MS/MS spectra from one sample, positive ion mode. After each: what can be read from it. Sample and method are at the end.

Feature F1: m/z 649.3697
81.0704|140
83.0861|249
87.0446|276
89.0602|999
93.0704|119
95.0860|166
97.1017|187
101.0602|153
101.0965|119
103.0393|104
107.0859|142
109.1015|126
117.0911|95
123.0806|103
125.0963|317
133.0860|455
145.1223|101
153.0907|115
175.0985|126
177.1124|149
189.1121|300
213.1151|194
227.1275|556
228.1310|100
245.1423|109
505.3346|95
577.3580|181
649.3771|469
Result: Fragments with one fitting formula: 109.1015 C8H13+, 107.0859 C8H11+, 103.0393 C4H7O3+, 101.0965 C6H13O+, 101.0602 C5H9O2+, 97.1017 C7H13+, 95.0860 C7H11+, 93.0704 C7H9+, 89.0602 C4H9O2+, 87.0446 C4H7O2+, 83.0861 C6H11+, 81.0704 C6H9+. Possible markers: 89.0602 (polyethylene glycol unit). Tentative formulas, best first: C34H53N2O10+ (96% of fragment height). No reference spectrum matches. RT = 4.7 min

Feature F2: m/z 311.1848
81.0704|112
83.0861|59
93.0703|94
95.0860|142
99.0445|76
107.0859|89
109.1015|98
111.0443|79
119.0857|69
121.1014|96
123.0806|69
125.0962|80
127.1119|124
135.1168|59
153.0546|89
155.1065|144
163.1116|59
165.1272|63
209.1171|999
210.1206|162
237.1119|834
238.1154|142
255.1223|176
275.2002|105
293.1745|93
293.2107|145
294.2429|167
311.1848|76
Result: Likely formula C17H26O5 ([M+H]+, ion C17H27O5+). Confidence 0.84. RT = 4.6 min.
Peak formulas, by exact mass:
- 81.0704 C6H9+
- 83.0861 C6H11+
- 93.0703 C7H9+
- 95.0860 C7H11+
- 99.0445 C5H7O2+
- 107.0859 C8H11+
- 109.1015 C8H13+
- 111.0443 C6H7O2+
- 119.0857 C9H11+
- 121.1014 C9H13+
- 123.0806 C8H11O+
- 127.1119 C8H15O+
- 135.1168 C10H15+
- 153.0546 C8H9O3+
- 155.1065 C9H15O2+
- 163.1116 C11H15O+
- 165.1272 C11H17O+
- 209.1171 C12H17O3+
- 237.1119 C13H17O4+
- 255.1223 C13H19O5+
- 293.1745 C17H25O4+
- 311.1848 C17H27O5+ (precursor)

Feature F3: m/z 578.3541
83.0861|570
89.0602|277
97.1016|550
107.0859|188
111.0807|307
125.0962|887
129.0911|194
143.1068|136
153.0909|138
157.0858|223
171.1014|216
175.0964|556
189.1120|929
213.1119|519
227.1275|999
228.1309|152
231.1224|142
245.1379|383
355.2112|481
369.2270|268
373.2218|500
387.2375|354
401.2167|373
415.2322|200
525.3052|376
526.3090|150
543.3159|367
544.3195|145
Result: Ion formula probably C28H52NO11+. RT = 4.7 min.
Peak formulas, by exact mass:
- 83.0861 C6H11+
- 89.0602 C4H9O2+
- 97.1016 C7H13+
- 107.0859 C8H11+
- 111.0807 C7H11O+
- 129.0911 C7H13O2+
- 143.1068 C8H15O2+
- 153.0909 C9H13O2+
- 157.0858 C8H13O3+
- 171.1014 C9H15O3+
- 175.0964 C8H15O4+
- 189.1120 C9H17O4+
- 213.1119 C11H17O4+
- 227.1275 C12H19O4+
- 231.1224 C11H19O5+
- 245.1379 C12H21O5+
- 355.2112 C19H31O6+
- 369.2270 C20H33O6+
- 373.2218 C19H33O7+
- 387.2375 C20H35O7+
- 401.2167 C20H33O8+
- 415.2322 C21H35O8+
- 525.3052 C28H45O9+
- 543.3159 C28H47O10+

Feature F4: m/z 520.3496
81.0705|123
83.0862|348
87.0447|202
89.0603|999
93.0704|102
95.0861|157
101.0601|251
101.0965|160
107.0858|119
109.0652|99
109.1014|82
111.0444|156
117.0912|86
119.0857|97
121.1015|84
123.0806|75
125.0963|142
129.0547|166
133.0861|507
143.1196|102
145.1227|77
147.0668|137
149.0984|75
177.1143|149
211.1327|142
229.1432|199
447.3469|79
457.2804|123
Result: Fragments with one fitting formula: 145.1227 C8H17O2+, 123.0806 C8H11O+, 121.1015 C9H13+, 119.0857 C9H11+, 117.0912 C6H13O2+, 111.0444 C6H7O2+, 109.1014 C8H13+, 109.0652 C7H9O+, 107.0858 C8H11+, 101.0965 C6H13O+, 101.0601 C5H9O2+, 95.0861 C7H11+, 93.0704 C7H9+, 89.0603 C4H9O2+, 87.0447 C4H7O2+, 83.0862 C6H11+, 81.0705 C6H9+. Possible markers: 89.0603 (polyethylene glycol unit). Tentative formulas, best first: C26H50NO9+ (92% of fragment height). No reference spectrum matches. RT = 4.7 min

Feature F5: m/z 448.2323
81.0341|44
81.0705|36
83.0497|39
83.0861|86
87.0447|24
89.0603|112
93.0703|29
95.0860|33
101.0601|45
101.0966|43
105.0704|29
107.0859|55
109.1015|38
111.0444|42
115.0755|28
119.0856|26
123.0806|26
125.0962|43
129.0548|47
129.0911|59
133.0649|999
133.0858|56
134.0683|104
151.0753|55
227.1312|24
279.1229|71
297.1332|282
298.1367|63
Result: Likely formula C24H30O7 ([M+NH4]+, ion C24H34NO7+). Confidence 0.86. RT = 4.7 min.
Peak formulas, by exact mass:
- 81.0341 C5H5O+
- 83.0861 C6H11+
- 101.0601 C5H9O2+
- 101.0966 C6H13O+
- 107.0859 C8H11+
- 111.0444 C6H7O2+
- 129.0548 C6H9O3+
- 129.0911 C7H13O2+
- 133.0649 C9H9O+
- 151.0753 C9H11O2+
- 279.1229 C15H19O5+
- 297.1332 C15H21O6+

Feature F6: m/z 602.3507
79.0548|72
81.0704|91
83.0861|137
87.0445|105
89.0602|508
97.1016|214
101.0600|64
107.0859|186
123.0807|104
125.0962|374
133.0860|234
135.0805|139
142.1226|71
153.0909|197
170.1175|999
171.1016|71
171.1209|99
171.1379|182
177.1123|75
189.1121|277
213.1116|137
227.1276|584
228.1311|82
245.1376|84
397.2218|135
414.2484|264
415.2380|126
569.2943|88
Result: Ion formula probably C30H52NO11+. Another ion of the same compound would help confirm this. Confidence 0.52. RT = 4.6 min.
Peak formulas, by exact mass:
- 79.0548 C6H7+
- 81.0704 C6H9+
- 83.0861 C6H11+
- 87.0445 C4H7O2+
- 89.0602 C4H9O2+
- 97.1016 C7H13+
- 101.0600 C5H9O2+
- 107.0859 C8H11+
- 123.0807 C8H11O+
- 135.0805 C9H11O+
- 142.1226 C8H16NO+
- 153.0909 C9H13O2+
- 170.1175 C9H16NO2+
- 171.1016 C9H15O3+
- 171.1379 C10H19O2+
- 177.1123 C8H17O4+
- 189.1121 C9H17O4+
- 213.1116 C11H17O4+
- 227.1276 C12H19O4+
- 245.1376 C12H21O5+
- 397.2218 C21H33O7+
- 414.2484 C21H36NO7+

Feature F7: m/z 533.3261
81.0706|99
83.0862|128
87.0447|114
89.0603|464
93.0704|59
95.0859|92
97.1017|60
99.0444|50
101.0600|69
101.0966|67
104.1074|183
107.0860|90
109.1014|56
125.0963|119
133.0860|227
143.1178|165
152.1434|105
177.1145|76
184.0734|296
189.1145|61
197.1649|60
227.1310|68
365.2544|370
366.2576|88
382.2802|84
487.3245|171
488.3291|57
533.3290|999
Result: Tentative formulas, best first: C26H49N2O7S+ (94% of fragment height). Under C26H49N2O7S+: assigned ions: 382.2802 C18H40NO7+, 365.2544 C18H37O7+, 197.1649 C11H21N2O+, 152.1434 C10H18N+, 143.1178 C7H15N2O+, 109.1014 C8H13+, 107.0860 C8H11+, 104.1074 C5H14NO+, 101.0966 C6H13O+, 101.0600 C5H9O2+, 99.0444 C5H7O2+, 97.1017 C7H13+, 95.0859 C7H11+, 93.0704 C7H9+, 87.0447 C4H7O2+, 83.0862 C6H11+, 81.0706 C6H9+. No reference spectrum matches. RT = 4.6 min

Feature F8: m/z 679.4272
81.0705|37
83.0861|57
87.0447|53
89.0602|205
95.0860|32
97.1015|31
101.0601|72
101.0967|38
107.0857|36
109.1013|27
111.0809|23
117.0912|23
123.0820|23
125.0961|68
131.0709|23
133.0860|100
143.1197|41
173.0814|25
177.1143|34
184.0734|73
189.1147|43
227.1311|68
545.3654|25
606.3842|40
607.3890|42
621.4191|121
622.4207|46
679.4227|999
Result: Fragments with one fitting formula: 131.0709 C6H11O3+, 117.0912 C6H13O2+, 111.0809 C7H11O+, 109.1013 C8H13+, 107.0857 C8H11+, 101.0967 C6H13O+, 101.0601 C5H9O2+, 97.1015 C7H13+, 95.0860 C7H11+, 89.0602 C4H9O2+, 87.0447 C4H7O2+, 83.0861 C6H11+, 81.0705 C6H9+. Possible markers: 89.0602 (polyethylene glycol unit). No formula scored well. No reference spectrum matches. RT = 4.6 min

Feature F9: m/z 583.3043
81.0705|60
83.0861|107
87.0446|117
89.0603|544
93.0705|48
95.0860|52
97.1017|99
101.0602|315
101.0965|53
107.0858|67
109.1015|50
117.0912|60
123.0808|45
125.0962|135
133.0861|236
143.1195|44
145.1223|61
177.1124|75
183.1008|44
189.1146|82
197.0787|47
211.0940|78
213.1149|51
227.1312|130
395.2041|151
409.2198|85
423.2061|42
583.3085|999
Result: Fragments with one fitting formula: 123.0808 C8H11O+, 117.0912 C6H13O2+, 109.1015 C8H13+, 107.0858 C8H11+, 101.0965 C6H13O+, 101.0602 C5H9O2+, 97.1017 C7H13+, 95.0860 C7H11+, 93.0705 C7H9+, 89.0603 C4H9O2+, 87.0446 C4H7O2+, 83.0861 C6H11+, 81.0705 C6H9+. Possible markers: 89.0603 (polyethylene glycol unit). No formula scored well. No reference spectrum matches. RT = 4.7 min

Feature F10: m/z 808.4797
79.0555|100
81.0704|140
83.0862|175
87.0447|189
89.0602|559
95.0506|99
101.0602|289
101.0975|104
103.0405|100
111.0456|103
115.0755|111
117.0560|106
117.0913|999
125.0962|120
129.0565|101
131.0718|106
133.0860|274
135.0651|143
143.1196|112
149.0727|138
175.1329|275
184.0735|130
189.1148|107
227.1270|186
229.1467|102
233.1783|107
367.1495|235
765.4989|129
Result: Fragments with one fitting formula: 117.0913 C6H13O2+, 115.0755 C6H11O2+, 101.0602 C5H9O2+, 89.0602 C4H9O2+, 87.0447 C4H7O2+, 83.0862 C6H11+, 81.0704 C6H9+. Possible markers: 89.0602 (polyethylene glycol unit). No formula scored well. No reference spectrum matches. RT = 4.6 min

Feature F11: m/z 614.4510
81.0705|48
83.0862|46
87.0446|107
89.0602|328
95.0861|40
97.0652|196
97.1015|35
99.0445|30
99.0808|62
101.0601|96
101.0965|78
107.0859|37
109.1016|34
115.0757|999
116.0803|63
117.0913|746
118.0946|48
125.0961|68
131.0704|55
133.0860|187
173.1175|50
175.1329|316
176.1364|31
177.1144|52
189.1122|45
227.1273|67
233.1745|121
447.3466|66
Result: Likely formula C30H60O11 ([M+NH4]+, ion C30H64NO11+). This scan alone may not settle the call. Confidence 0.81. RT = 4.7 min.
Candidates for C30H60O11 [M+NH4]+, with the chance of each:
- CC(O)COC(C)COC(C)COC(C)COC(C)COC(C)COC(C)COC(C)COC(C)COCC1CO1 (in silico), p=0.11
- other, p=0.89
Peak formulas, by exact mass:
- 81.0705 C6H9+
- 83.0862 C6H11+
- 87.0446 C4H7O2+
- 89.0602 C4H9O2+
- 95.0861 C7H11+
- 97.0652 C6H9O+
- 99.0808 C6H11O+
- 101.0601 C5H9O2+
- 101.0965 C6H13O+
- 115.0757 C6H11O2+
- 117.0913 C6H13O2+
- 131.0704 C6H11O3+
- 173.1175 C9H17O3+
- 175.1329 C9H19O3+
- 189.1122 C9H17O4+
- 227.1273 C12H19O4+
- 233.1745 C12H25O4+

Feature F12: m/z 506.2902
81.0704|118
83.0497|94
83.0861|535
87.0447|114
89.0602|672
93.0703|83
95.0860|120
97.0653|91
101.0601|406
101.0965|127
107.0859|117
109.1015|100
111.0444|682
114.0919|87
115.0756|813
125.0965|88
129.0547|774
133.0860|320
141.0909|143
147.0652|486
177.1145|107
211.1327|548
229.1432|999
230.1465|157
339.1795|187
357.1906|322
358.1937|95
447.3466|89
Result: Fragments with one fitting formula: 115.0756 C6H11O2+, 114.0919 C6H12NO+, 111.0444 C6H7O2+, 109.1015 C8H13+, 107.0859 C8H11+, 101.0965 C6H13O+, 101.0601 C5H9O2+, 97.0653 C6H9O+, 95.0860 C7H11+, 93.0703 C7H9+, 89.0602 C4H9O2+, 87.0447 C4H7O2+, 83.0861 C6H11+, 83.0497 C5H7O+, 81.0704 C6H9+. Possible markers: 89.0602 (polyethylene glycol unit). No formula scored well. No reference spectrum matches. RT = 4.6 min

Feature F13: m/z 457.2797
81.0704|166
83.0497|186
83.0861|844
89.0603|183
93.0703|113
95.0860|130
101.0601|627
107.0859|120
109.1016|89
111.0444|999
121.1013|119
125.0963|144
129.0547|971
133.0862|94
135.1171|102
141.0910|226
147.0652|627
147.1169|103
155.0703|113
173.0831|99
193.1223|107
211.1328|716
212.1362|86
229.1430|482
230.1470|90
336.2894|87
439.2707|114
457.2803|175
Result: Ion formula probably C24H41O8+. This scan alone may not settle the call. Confidence 0.77. RT = 4.7 min.
Peak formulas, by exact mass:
- 81.0704 C6H9+
- 83.0497 C5H7O+
- 83.0861 C6H11+
- 89.0603 C4H9O2+
- 93.0703 C7H9+
- 95.0860 C7H11+
- 101.0601 C5H9O2+
- 107.0859 C8H11+
- 109.1016 C8H13+
- 111.0444 C6H7O2+
- 121.1013 C9H13+
- 129.0547 C6H9O3+
- 135.1171 C10H15+
- 141.0910 C8H13O2+
- 147.0652 C6H11O4+
- 147.1169 C11H15+
- 155.0703 C8H11O3+
- 193.1223 C12H17O2+
- 211.1328 C12H19O3+
- 229.1430 C12H21O4+
- 439.2707 C24H39O7+
- 457.2803 C24H41O8+ (precursor)

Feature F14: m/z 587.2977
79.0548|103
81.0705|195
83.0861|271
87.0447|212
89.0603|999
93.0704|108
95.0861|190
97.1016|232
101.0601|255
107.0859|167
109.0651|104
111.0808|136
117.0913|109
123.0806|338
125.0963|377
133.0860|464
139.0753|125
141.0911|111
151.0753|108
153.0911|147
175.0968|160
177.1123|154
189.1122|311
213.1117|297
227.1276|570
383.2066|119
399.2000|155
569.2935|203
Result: Fragments with one fitting formula: 123.0806 C8H11O+, 117.0913 C6H13O2+, 111.0808 C7H11O+, 109.0651 C7H9O+, 107.0859 C8H11+, 101.0601 C5H9O2+, 97.1016 C7H13+, 95.0861 C7H11+, 93.0704 C7H9+, 89.0603 C4H9O2+, 87.0447 C4H7O2+, 83.0861 C6H11+, 81.0705 C6H9+, 79.0548 C6H7+. Possible markers: 89.0603 (polyethylene glycol unit). Tentative formulas, best first: C29H48O10P+ (96% of fragment height). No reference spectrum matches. RT = 4.7 min

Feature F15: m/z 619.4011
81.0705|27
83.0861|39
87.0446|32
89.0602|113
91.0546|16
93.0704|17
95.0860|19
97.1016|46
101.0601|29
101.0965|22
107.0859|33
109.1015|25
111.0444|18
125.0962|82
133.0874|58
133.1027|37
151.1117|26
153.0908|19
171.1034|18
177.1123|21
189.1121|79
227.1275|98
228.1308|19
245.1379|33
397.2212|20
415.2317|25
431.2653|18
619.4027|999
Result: Likely formula C30H60O11 ([M+Na]+, ion C30H60NaO11+). Another ion of the same compound would help confirm this. Confidence 0.75. RT = 4.7 min.
Peak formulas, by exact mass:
- 81.0705 C6H9+
- 83.0861 C6H11+
- 87.0446 C4H7O2+
- 89.0602 C4H9O2+
- 91.0546 C7H7+
- 93.0704 C7H9+
- 95.0860 C7H11+
- 97.1016 C7H13+
- 101.0601 C5H9O2+
- 101.0965 C6H13O+
- 107.0859 C8H11+
- 109.1015 C8H13+
- 111.0444 C6H7O2+
- 151.1117 C10H15O+
- 153.0908 C9H13O2+
- 177.1123 C8H17O4+
- 189.1121 C9H17O4+
- 227.1275 C12H19O4+
- 245.1379 C12H21O5+
- 415.2317 C19H36NaO8+
- 619.4027 C30H60NaO11+ (precursor)

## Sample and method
Organism: Homo sapiens
Mass spectrometer: Q Exactive
Study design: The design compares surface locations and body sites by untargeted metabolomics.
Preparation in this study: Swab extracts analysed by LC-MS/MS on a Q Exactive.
Sample: material: skin swab
Project: MS Human habitat Group 3
